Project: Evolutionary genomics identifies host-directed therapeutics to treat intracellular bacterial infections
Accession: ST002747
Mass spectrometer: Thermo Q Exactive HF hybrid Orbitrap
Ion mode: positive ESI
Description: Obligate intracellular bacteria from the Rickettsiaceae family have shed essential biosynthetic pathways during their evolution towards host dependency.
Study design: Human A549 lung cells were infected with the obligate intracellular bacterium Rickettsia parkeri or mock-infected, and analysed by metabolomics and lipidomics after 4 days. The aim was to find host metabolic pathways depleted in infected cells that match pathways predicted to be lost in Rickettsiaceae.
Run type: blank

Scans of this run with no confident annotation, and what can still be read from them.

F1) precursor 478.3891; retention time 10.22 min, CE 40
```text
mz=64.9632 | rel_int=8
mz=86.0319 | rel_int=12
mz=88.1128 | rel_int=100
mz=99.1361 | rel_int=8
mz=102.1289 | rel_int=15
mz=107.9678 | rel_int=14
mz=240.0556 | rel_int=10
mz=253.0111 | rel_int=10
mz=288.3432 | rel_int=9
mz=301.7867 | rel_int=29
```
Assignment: Main product ions: 102.1289 C6H16N+, 88.1128 C5H14N+. Tentative composition C29H52NO4+. Likely class: Steroids and steroid derivatives.

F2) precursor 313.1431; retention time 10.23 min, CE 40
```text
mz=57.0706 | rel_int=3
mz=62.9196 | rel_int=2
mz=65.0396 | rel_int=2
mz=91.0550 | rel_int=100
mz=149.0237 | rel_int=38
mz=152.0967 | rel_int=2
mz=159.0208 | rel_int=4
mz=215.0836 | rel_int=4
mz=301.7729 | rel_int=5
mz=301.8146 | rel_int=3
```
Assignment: Main product ions: 149.0237 C8H5O3+, 91.0550 C7H7+. [M+H]+ of C19H20O4; probably Benzyl butyl phthalate, CCCCOC(=O)c1ccccc1C(=O)OCc1ccccc1 or a near isomer.
Ranked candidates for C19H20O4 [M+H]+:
- Benzyl butyl phthalate, CCCCOC(=O)c1ccccc1C(=O)OCc1ccccc1 (82%)
- something else (18%)

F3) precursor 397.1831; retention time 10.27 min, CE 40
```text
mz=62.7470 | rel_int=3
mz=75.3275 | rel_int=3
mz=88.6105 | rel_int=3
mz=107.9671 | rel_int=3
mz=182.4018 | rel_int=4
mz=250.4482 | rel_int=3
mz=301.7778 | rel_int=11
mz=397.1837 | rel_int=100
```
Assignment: Ion formula C18H30NaO8+; adduct and structure open. This ion alone may not settle the call.

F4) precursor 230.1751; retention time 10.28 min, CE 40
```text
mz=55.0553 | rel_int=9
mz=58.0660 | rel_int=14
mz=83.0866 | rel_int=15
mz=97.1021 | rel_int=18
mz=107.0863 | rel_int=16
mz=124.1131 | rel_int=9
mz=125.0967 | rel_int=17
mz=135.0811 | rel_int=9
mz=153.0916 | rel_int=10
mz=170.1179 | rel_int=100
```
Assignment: Peaks explained: 170.1179 C9H16NO2+, 125.0967 C8H13O+, 107.0863 C8H11+, 97.1021 C7H13+, 83.0866 C6H11+, 58.0660 C3H8N+. C12H24NO3+; most likely C12H23NO3 as [M+H]+. No structure assigned. Likely class: Fatty Acyls.

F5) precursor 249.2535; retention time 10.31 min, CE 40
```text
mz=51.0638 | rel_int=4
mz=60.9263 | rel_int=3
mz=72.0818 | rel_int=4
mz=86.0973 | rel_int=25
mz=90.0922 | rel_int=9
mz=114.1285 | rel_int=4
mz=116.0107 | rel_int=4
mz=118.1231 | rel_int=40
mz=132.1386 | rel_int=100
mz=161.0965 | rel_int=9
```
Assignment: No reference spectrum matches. No formula scored well. Low-mass fragments fit 132.1386 C7H18NO+, 118.1231 C6H16NO+, 90.0922 C4H12NO+.

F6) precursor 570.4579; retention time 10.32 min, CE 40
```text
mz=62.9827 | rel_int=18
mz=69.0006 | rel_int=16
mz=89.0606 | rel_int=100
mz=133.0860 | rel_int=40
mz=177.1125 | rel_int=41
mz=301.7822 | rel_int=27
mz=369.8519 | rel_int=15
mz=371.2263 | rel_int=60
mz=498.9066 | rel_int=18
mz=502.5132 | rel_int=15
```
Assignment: Tentative composition C29H64NO9+. This scan alone may not settle the call.

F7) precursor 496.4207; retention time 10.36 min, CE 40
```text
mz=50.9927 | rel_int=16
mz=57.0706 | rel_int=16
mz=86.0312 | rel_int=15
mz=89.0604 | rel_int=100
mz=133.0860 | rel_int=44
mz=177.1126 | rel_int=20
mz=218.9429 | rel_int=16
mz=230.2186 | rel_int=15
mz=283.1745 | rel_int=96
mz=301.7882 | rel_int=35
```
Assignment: Ion formula C26H58NO7+; adduct and structure open. This scan alone may not settle the call.

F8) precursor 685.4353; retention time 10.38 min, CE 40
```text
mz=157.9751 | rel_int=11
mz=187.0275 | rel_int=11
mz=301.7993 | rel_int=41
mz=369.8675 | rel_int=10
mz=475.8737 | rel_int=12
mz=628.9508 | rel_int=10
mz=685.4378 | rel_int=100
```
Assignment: Ion formula C42H63NaO4P+; adduct and structure open. This ion alone may not settle the call.

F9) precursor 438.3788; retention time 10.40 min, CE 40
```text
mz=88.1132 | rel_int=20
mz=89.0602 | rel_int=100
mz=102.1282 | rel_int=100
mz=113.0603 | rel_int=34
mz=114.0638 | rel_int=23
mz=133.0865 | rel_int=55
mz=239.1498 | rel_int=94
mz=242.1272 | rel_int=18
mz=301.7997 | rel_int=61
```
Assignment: Assigned ions: 239.1498 C10H23O6+, 113.0603 C6H9O2+. Tentative composition C23H52NO6+. Likely class: Organooxygen compounds.

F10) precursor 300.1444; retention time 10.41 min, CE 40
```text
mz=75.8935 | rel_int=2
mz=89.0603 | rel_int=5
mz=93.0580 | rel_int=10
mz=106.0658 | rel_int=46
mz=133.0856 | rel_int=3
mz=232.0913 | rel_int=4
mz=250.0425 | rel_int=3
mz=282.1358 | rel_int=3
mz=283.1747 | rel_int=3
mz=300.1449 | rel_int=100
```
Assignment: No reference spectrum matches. Candidate ion formulas, none certain: C14H22NO6+ 0.81. If right, neutral C14H21NO6, [M+H]+. If C14H22NO6+: fragment formulas: 282.1358 C14H20NO5+, 106.0658 C7H8N+, 89.0603 C4H9O2+.

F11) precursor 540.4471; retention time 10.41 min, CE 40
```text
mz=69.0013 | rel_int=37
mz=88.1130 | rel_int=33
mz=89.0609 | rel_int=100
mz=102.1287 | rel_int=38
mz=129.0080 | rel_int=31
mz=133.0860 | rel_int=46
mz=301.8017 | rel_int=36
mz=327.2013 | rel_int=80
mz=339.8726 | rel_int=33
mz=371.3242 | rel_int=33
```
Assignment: Tentative composition C28H62NO8+.

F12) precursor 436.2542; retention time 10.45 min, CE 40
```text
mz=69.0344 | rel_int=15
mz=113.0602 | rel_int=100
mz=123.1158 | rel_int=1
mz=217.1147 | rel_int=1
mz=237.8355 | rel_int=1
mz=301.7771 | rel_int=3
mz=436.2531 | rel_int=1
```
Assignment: Peaks explained: 113.0602 C6H9O2+, 69.0344 C4H5O+. [M+NH4]+ of C20H34O9; best candidate, uncertain: C=C(C)C(=O)OCCOCCOCCOCCOCCOCCOC(=O)C(=C)C. Likely class: Carboxylic acids and derivatives.
Ranked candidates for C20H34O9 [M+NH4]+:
- C=C(C)C(=O)OCCOCCOCCOCCOCCOCCOC(=O)C(=C)C (68%)
- something else (32%)

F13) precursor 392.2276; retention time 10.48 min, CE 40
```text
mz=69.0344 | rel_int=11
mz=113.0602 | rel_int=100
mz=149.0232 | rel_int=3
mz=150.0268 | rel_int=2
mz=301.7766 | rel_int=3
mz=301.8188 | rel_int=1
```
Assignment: Fragment formulas: 113.0602 C6H9O2+, 69.0344 C4H5O+. [M+NH4]+ of C18H30O8; a weak lead is C=C(C)C(=O)OCCOCCOCCOCCOCCOC(=O)C(=C)C or something close to it. Likely class: Carboxylic acids and derivatives.
Ranked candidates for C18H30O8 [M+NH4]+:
- C=C(C)C(=O)OCCOCCOCCOCCOCCOC(=O)C(=C)C (32%)
- something else (68%)

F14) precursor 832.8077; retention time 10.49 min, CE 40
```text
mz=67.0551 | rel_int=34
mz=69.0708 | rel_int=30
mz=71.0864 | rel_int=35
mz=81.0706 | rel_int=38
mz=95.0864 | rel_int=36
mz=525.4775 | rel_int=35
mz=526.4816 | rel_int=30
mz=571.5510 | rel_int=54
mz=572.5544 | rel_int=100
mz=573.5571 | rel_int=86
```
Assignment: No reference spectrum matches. No formula scored well. Low-mass fragments fit 95.0864 C7H11+, 81.0706 C6H9+, 71.0864 C5H11+, 69.0708 C5H9+, 67.0551 C5H7+.

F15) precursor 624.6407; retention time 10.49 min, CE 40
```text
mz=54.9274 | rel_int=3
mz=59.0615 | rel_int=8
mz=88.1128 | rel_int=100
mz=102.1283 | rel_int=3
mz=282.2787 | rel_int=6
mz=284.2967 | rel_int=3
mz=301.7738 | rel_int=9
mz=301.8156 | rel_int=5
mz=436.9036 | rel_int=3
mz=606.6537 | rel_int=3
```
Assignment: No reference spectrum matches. Candidate ion formulas, none certain: C39H82N3O2+ 0.11. Low-mass fragments fit 88.1128 C5H14N+.

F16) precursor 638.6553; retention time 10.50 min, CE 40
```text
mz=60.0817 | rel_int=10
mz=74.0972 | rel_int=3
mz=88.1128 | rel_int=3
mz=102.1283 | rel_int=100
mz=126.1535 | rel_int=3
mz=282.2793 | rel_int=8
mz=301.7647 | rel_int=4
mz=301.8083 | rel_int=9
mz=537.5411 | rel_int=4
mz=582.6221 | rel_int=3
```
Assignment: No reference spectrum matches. Candidate ion formulas, none certain: C40H84N3O2+ 0.17. Low-mass fragments fit 102.1283 C6H16N+, 60.0817 C3H10N+.

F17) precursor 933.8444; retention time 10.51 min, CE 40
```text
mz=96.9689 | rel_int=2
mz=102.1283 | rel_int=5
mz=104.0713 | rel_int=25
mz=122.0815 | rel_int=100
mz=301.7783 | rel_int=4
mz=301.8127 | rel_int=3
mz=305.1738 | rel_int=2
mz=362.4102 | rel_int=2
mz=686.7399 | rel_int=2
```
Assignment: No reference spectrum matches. No formula scored well. Low-mass fragments fit 122.0815 C4H12NO3+, 104.0713 C4H10NO2+.

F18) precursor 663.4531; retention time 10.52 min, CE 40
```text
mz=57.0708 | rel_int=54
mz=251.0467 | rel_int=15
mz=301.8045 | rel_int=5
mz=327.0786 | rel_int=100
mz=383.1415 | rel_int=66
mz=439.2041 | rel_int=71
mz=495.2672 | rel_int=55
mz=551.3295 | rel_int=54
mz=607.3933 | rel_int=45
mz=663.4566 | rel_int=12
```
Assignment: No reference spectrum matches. Candidate ion formulas, none certain: C44H59N2O3+ 0.15. Losses from the precursor: C4H8 to 607.3933. Low-mass fragments fit 57.0708 C4H9+.

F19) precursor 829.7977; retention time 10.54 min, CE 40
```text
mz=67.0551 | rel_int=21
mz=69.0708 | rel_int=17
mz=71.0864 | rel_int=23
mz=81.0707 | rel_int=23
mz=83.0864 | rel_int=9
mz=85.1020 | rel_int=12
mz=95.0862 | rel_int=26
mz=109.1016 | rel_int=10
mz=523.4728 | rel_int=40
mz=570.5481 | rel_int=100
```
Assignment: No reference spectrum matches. No formula scored well. Low-mass fragments fit 95.0862 C7H11+, 81.0707 C6H9+, 71.0864 C5H11+, 69.0708 C5H9+, 67.0551 C5H7+.

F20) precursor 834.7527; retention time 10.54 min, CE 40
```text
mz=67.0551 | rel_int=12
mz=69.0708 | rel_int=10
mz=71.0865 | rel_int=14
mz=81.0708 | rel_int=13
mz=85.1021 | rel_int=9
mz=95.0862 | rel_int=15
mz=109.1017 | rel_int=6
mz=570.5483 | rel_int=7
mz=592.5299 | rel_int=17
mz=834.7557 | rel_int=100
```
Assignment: Main product ions: 95.0862 C7H11+, 81.0708 C6H9+, 71.0865 C5H11+. Tentative composition C52H100NO6+.

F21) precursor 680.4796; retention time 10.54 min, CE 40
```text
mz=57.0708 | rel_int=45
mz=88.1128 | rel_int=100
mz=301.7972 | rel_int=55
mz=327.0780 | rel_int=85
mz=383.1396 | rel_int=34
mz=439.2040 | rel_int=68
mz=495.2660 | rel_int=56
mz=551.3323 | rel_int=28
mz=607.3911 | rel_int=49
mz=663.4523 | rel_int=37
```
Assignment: Ion formula C42H67NO4P+; adduct and structure open. This ion alone may not settle the call.

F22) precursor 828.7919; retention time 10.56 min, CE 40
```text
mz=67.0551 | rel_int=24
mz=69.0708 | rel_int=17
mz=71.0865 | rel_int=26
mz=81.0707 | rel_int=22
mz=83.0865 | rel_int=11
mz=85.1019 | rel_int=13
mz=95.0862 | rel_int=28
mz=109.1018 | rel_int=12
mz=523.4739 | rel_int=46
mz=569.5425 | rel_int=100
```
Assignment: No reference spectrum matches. No formula scored well. Low-mass fragments fit 95.0862 C7H11+, 81.0707 C6H9+, 71.0865 C5H11+, 69.0708 C5H9+, 67.0551 C5H7+.

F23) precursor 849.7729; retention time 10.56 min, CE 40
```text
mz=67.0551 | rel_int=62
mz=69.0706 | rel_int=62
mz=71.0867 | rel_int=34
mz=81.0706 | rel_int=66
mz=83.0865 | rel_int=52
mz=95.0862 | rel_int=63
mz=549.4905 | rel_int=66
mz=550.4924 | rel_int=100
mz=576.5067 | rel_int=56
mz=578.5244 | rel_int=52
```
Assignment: Ion formula C53H102NO6+; adduct and structure open. Likely class: Glycerolipids. What was isolated is the M+1 isotope of that ion.

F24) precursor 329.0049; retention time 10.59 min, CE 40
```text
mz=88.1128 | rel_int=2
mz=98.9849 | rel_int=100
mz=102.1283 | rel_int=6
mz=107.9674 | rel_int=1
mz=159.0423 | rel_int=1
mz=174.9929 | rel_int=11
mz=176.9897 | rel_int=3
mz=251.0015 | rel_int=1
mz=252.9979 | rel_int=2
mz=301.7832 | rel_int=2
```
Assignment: Tentative composition C9H19Cl3O4P+. What was isolated is the M+2 isotope of that ion.

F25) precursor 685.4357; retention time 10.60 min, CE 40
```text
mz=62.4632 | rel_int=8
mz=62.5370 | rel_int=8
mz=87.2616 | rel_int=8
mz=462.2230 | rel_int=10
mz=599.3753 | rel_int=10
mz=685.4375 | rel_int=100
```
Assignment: Ion formula C42H63NaO4P+; adduct and structure open. This ion alone may not settle the call.

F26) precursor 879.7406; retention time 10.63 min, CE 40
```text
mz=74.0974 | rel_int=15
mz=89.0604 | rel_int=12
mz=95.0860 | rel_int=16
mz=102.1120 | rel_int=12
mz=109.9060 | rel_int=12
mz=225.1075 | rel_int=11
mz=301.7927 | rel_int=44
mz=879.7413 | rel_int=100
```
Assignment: Ion formula C55H100NaO6+; adduct and structure open. This scan alone may not settle the call.

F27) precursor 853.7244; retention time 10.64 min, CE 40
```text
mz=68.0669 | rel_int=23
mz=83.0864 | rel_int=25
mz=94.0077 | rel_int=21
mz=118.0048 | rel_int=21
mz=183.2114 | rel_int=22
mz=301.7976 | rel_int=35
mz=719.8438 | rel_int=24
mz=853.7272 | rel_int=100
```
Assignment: Ion formula C53H98NaO6+; adduct and structure open. This ion alone may not settle the call.

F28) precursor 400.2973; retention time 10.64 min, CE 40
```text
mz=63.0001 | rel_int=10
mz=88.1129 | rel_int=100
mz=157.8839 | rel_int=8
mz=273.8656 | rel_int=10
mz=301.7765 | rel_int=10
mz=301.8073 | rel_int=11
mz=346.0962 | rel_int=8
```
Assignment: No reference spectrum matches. Candidate ion formulas, none certain: C22H43NO3P+ 0.36. Low-mass fragments fit 88.1129 C5H14N+.

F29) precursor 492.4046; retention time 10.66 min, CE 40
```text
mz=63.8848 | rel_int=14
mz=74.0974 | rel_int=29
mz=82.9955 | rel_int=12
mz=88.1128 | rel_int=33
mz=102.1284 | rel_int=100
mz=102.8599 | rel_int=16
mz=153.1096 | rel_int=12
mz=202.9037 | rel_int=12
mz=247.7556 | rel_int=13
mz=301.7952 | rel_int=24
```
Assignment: Tentative composition C30H54NO4+. This scan alone may not settle the call.

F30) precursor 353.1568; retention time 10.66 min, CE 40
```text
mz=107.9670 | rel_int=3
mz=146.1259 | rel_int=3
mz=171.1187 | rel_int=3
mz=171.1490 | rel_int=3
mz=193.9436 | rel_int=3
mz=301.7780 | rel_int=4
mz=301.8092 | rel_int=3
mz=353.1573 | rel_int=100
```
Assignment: Tentative composition C16H26NaO7+. This ion alone may not settle the call.
